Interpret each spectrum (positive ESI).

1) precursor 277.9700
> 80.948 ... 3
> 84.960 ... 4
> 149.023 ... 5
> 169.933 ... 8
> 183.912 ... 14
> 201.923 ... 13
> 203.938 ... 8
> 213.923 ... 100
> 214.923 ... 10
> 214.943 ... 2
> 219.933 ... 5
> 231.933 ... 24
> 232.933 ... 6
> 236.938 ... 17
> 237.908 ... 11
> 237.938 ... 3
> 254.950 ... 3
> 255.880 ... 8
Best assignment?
Reads as inorganic or metal-containing ion. tR 13.3 min.

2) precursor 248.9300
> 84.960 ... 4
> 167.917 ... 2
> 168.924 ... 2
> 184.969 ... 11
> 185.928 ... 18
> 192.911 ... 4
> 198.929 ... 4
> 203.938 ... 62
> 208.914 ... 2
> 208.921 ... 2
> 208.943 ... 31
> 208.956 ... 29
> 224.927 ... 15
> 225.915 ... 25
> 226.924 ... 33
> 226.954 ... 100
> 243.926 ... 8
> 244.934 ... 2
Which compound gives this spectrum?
Reads as inorganic or metal-containing ion. tR 13.6 min.

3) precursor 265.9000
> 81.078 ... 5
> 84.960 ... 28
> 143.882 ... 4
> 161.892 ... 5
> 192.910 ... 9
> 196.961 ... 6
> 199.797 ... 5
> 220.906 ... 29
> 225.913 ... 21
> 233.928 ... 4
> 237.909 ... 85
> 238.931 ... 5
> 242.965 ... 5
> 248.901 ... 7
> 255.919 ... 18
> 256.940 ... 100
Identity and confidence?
Reads as inorganic or metal-containing ion. tR 14.0 min.

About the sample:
Mass spectrometer: Q Exactive
Method: positive mode
Run type: blank
Dataset: Marine DOM Hawaii K-Bay Survey
Accession: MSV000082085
